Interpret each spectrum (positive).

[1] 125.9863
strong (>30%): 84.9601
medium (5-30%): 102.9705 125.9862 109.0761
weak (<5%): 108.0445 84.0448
Reads as calcium adduct ion (CaC3H4NO2+). RT 58.7 min.

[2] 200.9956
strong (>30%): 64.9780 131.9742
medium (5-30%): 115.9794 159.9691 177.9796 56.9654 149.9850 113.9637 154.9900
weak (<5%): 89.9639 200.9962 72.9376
Likely inorganic or metal-containing ion. RT 58.8 min.

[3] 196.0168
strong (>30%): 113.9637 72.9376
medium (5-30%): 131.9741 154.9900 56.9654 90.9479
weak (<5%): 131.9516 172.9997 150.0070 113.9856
Likely inorganic or metal-containing ion. RT 58.8 min.

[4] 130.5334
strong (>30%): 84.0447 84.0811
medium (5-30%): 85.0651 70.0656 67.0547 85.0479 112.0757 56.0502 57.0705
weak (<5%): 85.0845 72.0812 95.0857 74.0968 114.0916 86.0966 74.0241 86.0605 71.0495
No annotation. RT 58.8 min.

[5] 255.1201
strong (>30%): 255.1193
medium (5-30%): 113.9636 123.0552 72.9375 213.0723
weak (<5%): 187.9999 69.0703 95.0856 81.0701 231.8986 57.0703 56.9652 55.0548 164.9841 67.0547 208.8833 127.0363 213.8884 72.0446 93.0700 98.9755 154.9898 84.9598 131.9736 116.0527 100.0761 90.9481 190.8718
Fragments with one fitting formula: 123.0552 C6H7N2O+, 100.0761 C5H10NO+, 95.0856 C7H11+, 93.0700 C7H9+, 81.0701 C6H9+, 72.0446 C3H6NO+, 69.0703 C5H9+, 67.0547 C5H7+, 57.0703 C4H9+. RT 58.8 min.

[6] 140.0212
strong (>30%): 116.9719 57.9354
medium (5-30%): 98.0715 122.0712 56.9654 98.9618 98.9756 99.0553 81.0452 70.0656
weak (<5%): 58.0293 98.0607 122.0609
Unassigned. RT 58.8 min.

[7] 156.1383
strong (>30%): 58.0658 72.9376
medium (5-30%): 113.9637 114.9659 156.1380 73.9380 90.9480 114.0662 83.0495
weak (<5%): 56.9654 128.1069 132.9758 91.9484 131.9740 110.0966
Likely Triacetonamine, CC1(C)CC(=O)CC(C)(C)N1 (C9H17NO, [M+H]+). Likely class: Piperidines. RT 58.8 min.
Structure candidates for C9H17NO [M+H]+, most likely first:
- Triacetonamine, CC1(C)CC(=O)CC(C)(C)N1 0.88
- none of these 0.12
Peaks:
- 58.0658: C3H8N+ (loss of C6H10O)
- 83.0495: C5H7O+ (loss of C4H11N)
- 156.1380: precursor

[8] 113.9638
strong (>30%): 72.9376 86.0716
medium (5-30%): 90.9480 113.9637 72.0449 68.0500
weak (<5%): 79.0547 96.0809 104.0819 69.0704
Reads as iron adduct ion (FeC2H4NO+). RT 58.9 min.

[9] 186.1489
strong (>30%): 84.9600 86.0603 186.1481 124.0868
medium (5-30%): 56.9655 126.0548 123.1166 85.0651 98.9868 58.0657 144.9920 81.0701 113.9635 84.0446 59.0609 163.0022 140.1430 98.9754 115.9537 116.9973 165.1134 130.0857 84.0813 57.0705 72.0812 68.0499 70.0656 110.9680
Tentative composition C10H20NO2+. Some main peaks are unassigned, so the spectrum may be mixed. RT 58.9 min.

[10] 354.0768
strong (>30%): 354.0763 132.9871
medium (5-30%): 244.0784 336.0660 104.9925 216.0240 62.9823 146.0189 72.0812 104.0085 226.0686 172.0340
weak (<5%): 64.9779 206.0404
Mass differences fit H2O to 336.0660. Fragments with one fitting formula: 72.0812 C4H10N+. RT 58.9 min.

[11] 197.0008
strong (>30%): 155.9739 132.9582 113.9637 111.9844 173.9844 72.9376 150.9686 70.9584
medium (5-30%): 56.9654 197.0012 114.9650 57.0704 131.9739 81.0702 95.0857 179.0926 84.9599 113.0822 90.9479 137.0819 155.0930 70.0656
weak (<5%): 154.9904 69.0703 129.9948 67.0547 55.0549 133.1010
Likely inorganic or metal-containing ion. RT 58.9 min.

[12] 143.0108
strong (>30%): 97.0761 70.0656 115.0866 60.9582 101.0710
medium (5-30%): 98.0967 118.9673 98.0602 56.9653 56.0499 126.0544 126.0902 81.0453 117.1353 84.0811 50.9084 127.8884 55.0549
No annotation. RT 59.0 min.

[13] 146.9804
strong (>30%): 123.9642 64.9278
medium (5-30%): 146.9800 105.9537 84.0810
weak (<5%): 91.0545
Likely inorganic or metal-containing ion. RT 59.0 min.

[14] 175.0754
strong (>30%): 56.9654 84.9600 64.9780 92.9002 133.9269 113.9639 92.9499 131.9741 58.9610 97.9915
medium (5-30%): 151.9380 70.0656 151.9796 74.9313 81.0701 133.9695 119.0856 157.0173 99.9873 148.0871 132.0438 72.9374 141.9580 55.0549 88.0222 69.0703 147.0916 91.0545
Fragments with one fitting formula: 119.0856 C9H11+, 91.0545 C7H7+, 81.0701 C6H9+, 70.0656 C4H8N+, 69.0703 C5H9+. Often a marker: 70.0656 (proline immonium); isomers are possible. RT 59.0 min.

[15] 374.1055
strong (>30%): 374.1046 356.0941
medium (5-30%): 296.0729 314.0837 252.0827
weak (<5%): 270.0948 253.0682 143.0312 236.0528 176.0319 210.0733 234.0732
Ion C13H21NNaO10+, likely [M+Na]+ of C13H21NO10; structure open. RT 59.1 min.

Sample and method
Instrument: Q Exactive Plus
Study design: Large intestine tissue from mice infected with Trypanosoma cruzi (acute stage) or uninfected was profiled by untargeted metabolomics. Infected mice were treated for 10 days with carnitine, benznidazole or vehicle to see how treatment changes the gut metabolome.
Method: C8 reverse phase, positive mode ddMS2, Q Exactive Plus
Run type: blank
Data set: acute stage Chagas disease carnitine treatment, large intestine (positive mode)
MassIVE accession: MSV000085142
